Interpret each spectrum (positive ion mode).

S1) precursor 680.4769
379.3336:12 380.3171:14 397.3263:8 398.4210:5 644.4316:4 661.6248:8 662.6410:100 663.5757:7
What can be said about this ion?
Best ion formula, uncertain: C42H67NO4P+. This ion alone may not settle the call. Some main peaks are unassigned, so the spectrum may be mixed. RT 21.6 min.

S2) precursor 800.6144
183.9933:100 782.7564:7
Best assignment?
Best ion formula, uncertain: C45H87NO8P+. Class: Glycerophospholipids. Confidence 0.81. RT 21.8 min.

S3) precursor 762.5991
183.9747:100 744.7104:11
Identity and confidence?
Best ion formula, uncertain: C42H85NO8P+. This scan alone may not settle the call. Some main peaks are unassigned, so the spectrum may be mixed. RT 21.8 min.

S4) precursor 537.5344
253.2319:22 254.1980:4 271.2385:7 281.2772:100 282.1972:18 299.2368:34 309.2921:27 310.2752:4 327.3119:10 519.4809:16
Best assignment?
The ion is C34H69N2O2+. This scan alone may not settle the call. Some main peaks are unassigned, so the spectrum may be mixed. RT 21.9 min.

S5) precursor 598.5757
280.2992:22[C19H38N+] 298.3099:30[C19H40NO+] 300.2889:13[C18H38NO2+] 562.5548:11[C37H72NO2+ loss of 2 H2O] 580.5648:100[C37H74NO3+ loss of H2O]
Best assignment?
A weak lead: Cer 37:0;O3, C37H75NO4, [M+H]+. Confidence 0.60. RT 21.9 min.

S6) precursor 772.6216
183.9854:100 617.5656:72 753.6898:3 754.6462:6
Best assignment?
Best ion formula, uncertain: C44H87NO7P+. This scan alone may not settle the call. Some main peaks are unassigned, so the spectrum may be mixed. RT 22.0 min.

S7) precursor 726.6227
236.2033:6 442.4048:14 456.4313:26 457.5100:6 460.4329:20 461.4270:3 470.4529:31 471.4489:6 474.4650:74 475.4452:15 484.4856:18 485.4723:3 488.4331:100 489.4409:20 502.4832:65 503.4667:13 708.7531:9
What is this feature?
The ion is C43H84NO7+. This scan alone may not settle the call. RT 22.0 min.

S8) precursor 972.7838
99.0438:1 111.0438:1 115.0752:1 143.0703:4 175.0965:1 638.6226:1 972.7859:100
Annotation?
Fragments with one fitting formula: 143.0703 C7H11O3+, 115.0752 C6H11O2+, 111.0438 C6H7O2+, 99.0438 C5H7O2+. Formula: undetermined. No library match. RT 22.0 min.

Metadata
Source given for the study: soil microbial community
MS platform: LTQ Orbitrap Velos Pro
Time: 180 min after wet-up
Method: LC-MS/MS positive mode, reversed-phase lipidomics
Material: arid grassland soil
Treatment: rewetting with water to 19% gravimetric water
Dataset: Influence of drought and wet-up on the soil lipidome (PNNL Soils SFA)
